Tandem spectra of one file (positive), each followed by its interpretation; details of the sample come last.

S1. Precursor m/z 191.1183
{"data": [[86.0964,39,"C5H12N+"],[98.0605,100,"C5H8NO+ loss of C6H7N"],[105.0702,59,"C8H9+ loss of C3H6N2O"],[107.9599,47],[107.9671,87],[119.0854,41,"C9H11+ loss of C2H4N2O"],[122.0604,53,"C7H8NO+ loss of C4H7N"],[133.1017,48,"C10H13+ loss of CH2N2O"],[135.0807,48,"C9H11O+ loss of C2H4N2"],[137.0712,52,"C7H9N2O+ loss of C4H6"],[148.1121,59,"C10H14N+ loss of HNCO"],[151.0872,42,"C8H11N2O+ loss of C3H4"],[151.1118,46,"C10H15O+ loss of CN2"],[176.1069,46]]}
Call: Best ion formula, uncertain: C11H15N2O+. A better scan would help confirm this. Retention time: 221 s.

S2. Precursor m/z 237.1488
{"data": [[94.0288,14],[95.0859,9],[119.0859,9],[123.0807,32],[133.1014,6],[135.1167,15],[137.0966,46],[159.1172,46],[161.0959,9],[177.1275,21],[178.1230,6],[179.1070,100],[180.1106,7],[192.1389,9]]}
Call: Formula candidates: C14H21O3+ (81% of fragment height). Assuming C14H21O3+: fragments: 179.1070 C11H15O2+, 177.1275 C12H17O+, 161.0959 C11H13O+, 159.1172 C12H15+, 137.0966 C9H13O+, 135.1167 C10H15+, 133.1014 C10H13+, 123.0807 C8H11O+, 119.0859 C9H11+, 95.0859 C7H11+. Neutral losses: C2H4O2 to 177.1275. Retention time: 224 s.

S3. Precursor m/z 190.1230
{"data": [[59.0496,8,"C3H7O+"],[60.0811,9,"C3H10N+"],[73.0286,12],[91.0542,11,"C7H7+ loss of C5H9NO"],[105.0702,30,"C8H9+ loss of C4H7NO"],[120.0806,8,"C8H10N+ loss of C4H6O"],[122.0961,15,"C8H12N+ loss of C4H4O"],[128.0193,7],[131.0857,13,"C10H11+ loss of C2H5NO"],[136.0758,6,"C8H10NO+ loss of C4H6"],[145.1010,9,"C11H13+ loss of CH3NO"],[148.1117,7,"C10H14N+ loss of C2H2O"],[150.0912,13,"C9H12NO+ loss of C3H4"],[190.1228,100,"C12H16NO+ (precursor)"]]}
Call: C12H16NO+; most likely C12H15NO as [M+H]+. No structure assigned. Retention time: 224 s.

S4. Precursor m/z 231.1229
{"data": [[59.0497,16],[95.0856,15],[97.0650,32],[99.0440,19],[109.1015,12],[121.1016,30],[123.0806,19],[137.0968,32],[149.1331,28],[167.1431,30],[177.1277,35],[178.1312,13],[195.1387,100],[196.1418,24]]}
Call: Composition C11H19O5+; not identified further. Another ion of the same compound would help confirm this. Retention time: 225 s.

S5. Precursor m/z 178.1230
{"data": [[68.0498,21,"C4H6N+"],[81.0697,9,"C6H9+ loss of C5H7NO"],[94.0287,12,"C5H4NO+ loss of C6H12"],[95.0857,9,"C7H11+ loss of C4H5NO"],[98.0604,10,"C5H8NO+ loss of C6H8"],[107.0854,10,"C8H11+ loss of C3H5NO"],[108.0442,8,"C6H6NO+ loss of C5H10"],[110.0602,26,"C6H8NO+ loss of C5H8"],[121.1014,20,"C9H13+ loss of C2H3NO"],[123.0807,100,"C8H11O+ loss of C3H5N"],[124.0761,49,"C7H10NO+ loss of C4H6"],[135.1171,9,"C10H15+ loss of HNCO"],[137.0957,9,"C9H13O+ loss of C2H3N"],[138.0916,39,"C8H12NO+ loss of C3H4"]]}
Call: Best ion formula, uncertain: C11H16NO+. Retention time: 228 s.

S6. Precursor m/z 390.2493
{"data": [[57.0704,14,"C4H9+"],[71.0860,13,"C5H11+"],[74.0967,11],[97.0649,24,"C6H9O+"],[99.0441,18,"C5H7O2+"],[101.0600,19,"C5H9O2+"],[109.0648,13,"C7H9O+"],[113.0601,18,"C6H9O2+"],[115.0757,14,"C6H11O2+"],[123.0807,31,"C8H11O+"],[149.0235,100,"C8H5O3+"],[169.0864,21,"C9H13O3+"],[203.1187,24],[231.1131,25]]}
Call: Best ion formula, uncertain: C19H36NO7+. A better scan would help confirm this. Retention time: 228 s.

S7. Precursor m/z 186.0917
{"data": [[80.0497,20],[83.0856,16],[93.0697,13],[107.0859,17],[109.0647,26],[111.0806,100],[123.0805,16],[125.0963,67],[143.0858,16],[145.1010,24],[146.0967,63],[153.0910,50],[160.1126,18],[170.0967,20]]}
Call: Best ion formula, uncertain: C12H12NO+. Retention time: 231 s.

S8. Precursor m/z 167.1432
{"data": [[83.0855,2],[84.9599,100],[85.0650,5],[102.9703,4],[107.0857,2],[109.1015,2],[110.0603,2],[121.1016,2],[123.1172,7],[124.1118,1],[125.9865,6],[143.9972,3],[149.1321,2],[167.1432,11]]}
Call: Composition C11H19O+; not identified further. Some main peaks are unassigned, so the spectrum may be mixed. Retention time: 233 s.

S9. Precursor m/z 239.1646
{"data": [[59.0497,8,"C3H7O+"],[101.0600,18,"C5H9O2+"],[105.0338,15,"C7H5O+"],[121.1015,24,"C9H13+"],[123.0808,100,"C8H11O+"],[124.0845,3],[139.1121,7,"C9H15O+"],[145.1014,3],[149.0602,4],[163.0755,9],[163.1121,11,"C11H15O+ loss of C3H8O2"],[181.1227,4,"C11H17O2+ loss of C3H6O"],[185.1330,3],[203.1431,4]]}
Call: C14H23O3+; most likely C14H22O3 as [M+H]+. No structure assigned. Retention time: 233 s.

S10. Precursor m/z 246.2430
{"data": [[57.0340,2,"C3H5O+"],[59.0496,3,"C3H7O+"],[70.0656,3,"C4H8N+"],[71.0495,3,"C4H7O+"],[88.0759,6,"C4H10NO+"],[97.0649,2,"C6H9O+"],[99.0443,3],[101.0597,3,"C5H9O2+"],[106.0863,7,"C4H12NO2+"],[113.0597,3],[124.0873,12],[202.1234,5],[228.2330,6,"C14H30NO+ loss of H2O"],[246.2431,100,"C14H32NO2+ (precursor)"]]}
Call: Best ion formula, uncertain: C14H32NO2+. Retention time: 234 s.
Candidates for C14H28O2 [M+NH4]+, with the chance of each: Myristic acid, CCCCCCCCCCCCCC(=O)O 0.30; other 0.70

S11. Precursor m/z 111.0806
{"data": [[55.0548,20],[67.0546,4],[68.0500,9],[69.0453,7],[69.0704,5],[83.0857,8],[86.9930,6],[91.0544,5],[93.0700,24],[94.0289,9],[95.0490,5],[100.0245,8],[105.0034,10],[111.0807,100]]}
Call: Composition C7H11O+; not identified further. Retention time: 235 s.

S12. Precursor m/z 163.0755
{"data": [[70.0654,2],[84.9598,2],[91.0546,2],[94.0651,3],[105.0338,100,"C7H5O+ loss of C3H6O"],[106.0371,3],[107.0855,2],[108.0446,2],[109.9709,2],[116.0709,6],[122.0965,2],[136.1126,3],[137.0517,2],[163.0755,35,"C10H11O2+ (precursor)"]]}
Call: C10H11O2+; most likely C10H10O2 as [M+H]+. No structure assigned. A better scan would help confirm this. Retention time: 235 s.
Candidates for C10H10O2 [M+H]+, with the chance of each: Allyl benzoate, C=CCOC(=O)c1ccccc1 0.24; oxetan-2-yl(phenyl)methanone, O=C(c1ccccc1)C1CCO1 0.11; Benzoylacetone, CC(=O)CC(=O)c1ccccc1 0.09; other 0.56

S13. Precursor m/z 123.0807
{"data": [[57.0706,1,"C4H9+ loss of C4H2O"],[67.0547,3,"C5H7+ loss of C3H4O"],[79.0543,2,"C6H7+ loss of C2H4O"],[81.0701,13,"C6H9+ loss of C2H2O"],[95.0857,4,"C7H11+ loss of CO"],[123.0808,100,"C8H11O+ (precursor)"]]}
Call: C8H11O+; most likely C8H10O as [M+H]+. No structure assigned. Retention time: 236 s.
Candidates for C8H10O [M+H]+, with the chance of each: 2-Phenylethanol, OCCc1ccccc1 0.05; 2-Methylbenzyl alcohol, Cc1ccccc1CO 0.04; 2,6-Xylenol, Cc1cccc(C)c1O 0.04; 1-Phenylethanol, CC(O)c1ccccc1 0.03; other 0.84

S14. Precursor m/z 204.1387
{"data": [[72.0812,38,"C4H10N+"],[87.0443,46],[91.0540,4,"C7H7+"],[103.0082,3],[105.0697,8,"C8H9+ loss of C5H9NO"],[109.0644,9,"C7H9O+ loss of C6H9N"],[111.0325,3],[131.0488,3,"C9H7O+ loss of C4H11N"],[162.1271,5,"C11H16N+ loss of C2H2O"],[169.0856,6],[169.0990,3],[177.1383,5],[182.8463,3],[204.1385,100,"C13H18NO+ (precursor)"]]}
Call: Composition C13H18NO+; not identified further. Retention time: 236 s.

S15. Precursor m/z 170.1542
{"data": [[57.0703,4,"C4H9+"],[69.0704,5,"C5H9+"],[81.0702,4,"C6H9+ loss of C4H11NO"],[83.0857,4,"C6H11+ loss of C4H9NO"],[88.9527,5],[93.0700,5,"C7H9+ loss of C3H11NO"],[97.0651,7,"C6H9O+ loss of C4H11N"],[100.1122,10,"C6H14N+ loss of C4H6O"],[110.0683,5],[111.0809,9,"C7H11O+ loss of C3H9N"],[114.0915,10,"C6H12NO+ loss of C4H8"],[125.0965,7,"C8H13O+ loss of C2H7N"],[153.0915,4],[170.1543,100,"C10H20NO+ (precursor)"]]}
Call: C10H20NO+; most likely C10H19NO as [M+H]+. No structure assigned. Retention time: 237 s.

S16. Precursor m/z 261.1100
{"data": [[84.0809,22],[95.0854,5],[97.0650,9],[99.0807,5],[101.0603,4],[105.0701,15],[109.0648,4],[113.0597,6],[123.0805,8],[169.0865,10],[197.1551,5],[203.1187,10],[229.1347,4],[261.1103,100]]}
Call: Fragments with one fitting formula: 169.0865 C9H13O3+, 123.0805 C8H11O+, 113.0597 C6H9O2+, 109.0648 C7H9O+, 105.0701 C8H9+, 101.0603 C5H9O2+, 99.0807 C6H11O+, 97.0650 C6H9O+, 95.0854 C7H11+, 84.0809 C5H10N+. Retention time: 237 s.

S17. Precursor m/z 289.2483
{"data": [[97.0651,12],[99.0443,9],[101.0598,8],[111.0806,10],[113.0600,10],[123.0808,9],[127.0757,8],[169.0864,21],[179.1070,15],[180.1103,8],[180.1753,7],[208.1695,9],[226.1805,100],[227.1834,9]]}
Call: Formula candidates: C15H33N2O3+ (71% of fragment height). Fragments with one fitting formula: 101.0598 C5H9O2+. Retention time: 238 s.

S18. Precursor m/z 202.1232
{"data": [[81.0700,13,"C6H9+"],[91.0542,36,"C7H7+"],[105.0700,45,"C8H9+ loss of C5H7NO"],[109.0651,100,"C7H9O+ loss of C6H7N"],[110.0680,10],[111.0440,13],[117.0706,11,"C9H9+ loss of C4H7NO"],[123.0809,14,"C8H11O+ loss of C5H5N"],[131.0855,14,"C10H11+ loss of C3H5NO"],[141.0918,13],[145.1014,34,"C11H13+ loss of C2H3NO"],[162.0921,17,"C10H12NO+ loss of C3H4"],[167.1456,11],[169.0859,74]]}
Call: Best ion formula, uncertain: C13H16NO+. Retention time: 239 s.

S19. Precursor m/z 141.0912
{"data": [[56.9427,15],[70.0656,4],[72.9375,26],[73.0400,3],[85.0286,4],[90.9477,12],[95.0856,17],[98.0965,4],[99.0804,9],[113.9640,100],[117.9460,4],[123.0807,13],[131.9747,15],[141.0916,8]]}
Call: C8H13O2+; most likely C8H12O2 as [M+H]+. No structure assigned. Some main peaks are unassigned, so the spectrum may be mixed. Retention time: 239 s.

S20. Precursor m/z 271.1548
{"data": [[55.0547,16,"C4H7+"],[57.0341,30,"C3H5O+"],[85.0286,23,"C4H5O2+"],[95.0854,20,"C7H11+"],[97.0650,80,"C6H9O+"],[99.0444,41,"C5H7O2+"],[101.0599,14,"C5H9O2+"],[111.0804,19,"C7H11O+"],[113.0600,28,"C6H9O2+"],[115.0755,22,"C6H11O2+"],[121.1014,12,"C9H13+"],[123.0806,23,"C8H11O+"],[137.0964,10,"C9H13O+"],[179.1072,100,"C11H15O2+ loss of C3H8O3"]]}
Call: C14H23O5+; most likely C14H22O5 as [M+H]+. No structure assigned. Retention time: 240 s.

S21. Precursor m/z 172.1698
{"data": [[55.0548,2,"C4H7+"],[71.0855,2,"C5H11+"],[89.0710,2],[100.1123,23,"C6H14N+ loss of C4H8O"],[101.1156,3],[102.0916,12,"C5H12NO+ loss of C5H10"],[107.0858,2],[109.1015,2,"C8H13+ loss of C2H9NO"],[111.0806,5],[113.0600,2],[116.1076,2,"C6H14NO+ loss of C4H8"],[125.0962,3],[128.1436,2,"C8H18N+ loss of C2H4O"],[172.1699,100,"C10H22NO+ (precursor)"]]}
Call: C10H22NO+; most likely C10H21NO as [M+H]+. No structure assigned. Retention time: 241 s.

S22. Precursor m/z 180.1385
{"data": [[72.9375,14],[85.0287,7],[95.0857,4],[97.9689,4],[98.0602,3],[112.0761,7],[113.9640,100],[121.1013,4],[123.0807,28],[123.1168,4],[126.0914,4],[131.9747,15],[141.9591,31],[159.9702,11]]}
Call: Best ion formula, uncertain: C11H18NO+. Some main peaks are unassigned, so the spectrum may be mixed. Retention time: 242 s.

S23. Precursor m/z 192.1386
{"data": [[98.0599,3,"C5H8NO+ loss of C7H10"],[107.9602,3],[107.9668,14],[110.0088,4],[122.0600,3,"C7H8NO+ loss of C5H10"],[124.0762,3,"C7H10NO+ loss of C5H8"],[128.0196,10],[133.1018,5,"C10H13+ loss of C2H5NO"],[136.0761,9,"C8H10NO+ loss of C4H8"],[147.1172,3,"C11H15+ loss of CH3NO"],[150.0916,10,"C9H12NO+ loss of C3H6"],[161.0967,3,"C11H13O+ loss of CH5N"],[175.1119,5,"C12H15O+ loss of NH3"],[192.1388,100,"C12H18NO+ (precursor)"]]}
Call: Composition C12H18NO+; not identified further. Retention time: 242 s.

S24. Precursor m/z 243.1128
{"data": [[84.0807,2],[91.0542,8,"C7H7+"],[94.0289,100,"C5H4NO+"],[95.0319,4],[97.0649,3],[105.0699,9,"C8H9+"],[111.0554,4,"C5H7N2O+"],[121.1015,2],[123.0801,3],[123.1169,2],[133.0651,3],[150.0915,22,"C9H12NO+ loss of C5H3NO"],[169.0862,2],[226.1811,2]]}
Call: C14H15N2O2+; most likely C14H14N2O2 as [M+H]+. No structure assigned. Retention time: 242 s.

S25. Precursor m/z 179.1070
{"data": [[73.0290,10,"C3H5O2+"],[93.0705,8,"C7H9+ loss of C4H6O2"],[95.0857,10,"C7H11+ loss of C4H4O2"],[110.0604,11],[121.1013,13,"C9H13+ loss of C2H2O2"],[124.0761,13],[136.0889,17,"C9H12O+•"],[137.0966,89,"C9H13O+ loss of C2H2O"],[150.1284,7],[179.1065,100,"C11H15O2+ (precursor)"]]}
Call: C11H15O2+; most likely C11H14O2 as [M+H]+. No structure assigned. Retention time: 242 s.

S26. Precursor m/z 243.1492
{"data": [[84.0810,3,"C5H10N+"],[91.0543,10,"C7H7+"],[94.0290,66,"C5H4NO+"],[95.0322,2],[105.0699,9,"C8H9+"],[111.0554,2],[111.0807,2],[123.1168,2],[133.0655,2],[150.0917,13,"C9H12NO+ loss of C6H7N"],[152.0942,3],[169.0858,2],[226.1797,2],[243.1495,100,"C15H19N2O+ (precursor)"]]}
Call: C15H19N2O+; most likely C15H18N2O as [M+H]+. No structure assigned. Retention time: 243 s.

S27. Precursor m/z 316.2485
{"data": [[74.0968,9],[95.0855,19,"C7H11+"],[97.0650,17,"C6H9O+"],[99.0442,16,"C5H7O2+"],[105.0336,16,"C7H5O+"],[109.0648,14,"C7H9O+"],[111.0806,9,"C7H11O+"],[113.0599,15,"C6H9O2+"],[115.0758,8,"C6H11O2+"],[123.0807,13,"C8H11O+"],[125.0604,10,"C7H9O2+"],[137.0959,9,"C9H13O+"],[149.0601,100,"C9H9O2+"],[150.0635,48]]}
Call: Best ion formula, uncertain: C17H34NO4+. Retention time: 246 s.

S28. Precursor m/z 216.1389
{"data": [[69.0701,6,"C5H9+"],[91.0541,6,"C7H7+"],[95.0852,8,"C7H11+"],[97.0649,4,"C6H9O+"],[105.0701,21,"C8H9+"],[121.1014,5,"C9H13+ loss of C5H5NO"],[123.0803,7,"C8H11O+ loss of C6H7N"],[124.0757,5,"C7H10NO+ loss of C7H8"],[125.0832,7],[138.0904,4],[151.1480,9],[157.1014,4,"C12H13+ loss of C2H5NO"],[188.1433,4,"C13H18N+ loss of CO"],[216.1379,100,"C14H18NO+ (precursor)"]]}
Call: C14H18NO+; most likely C14H17NO as [M+H]+. No structure assigned. Retention time: 249 s.

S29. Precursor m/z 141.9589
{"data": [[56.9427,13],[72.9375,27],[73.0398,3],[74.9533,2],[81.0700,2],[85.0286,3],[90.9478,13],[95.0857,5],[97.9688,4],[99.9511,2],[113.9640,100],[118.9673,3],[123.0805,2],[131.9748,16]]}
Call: Reads as inorganic or metal-containing ion. Retention time: 249 s.

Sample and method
Organism: Homo sapiens
Acquired on: Q Exactive
Run details: material: tooth crown (enamel and dentin); method: C18 LC-MS/MS positive mode DDA, Q Exactive; treatment: hydrogen peroxide bleaching
Dataset: phase 3 300 human teeth samples
Repository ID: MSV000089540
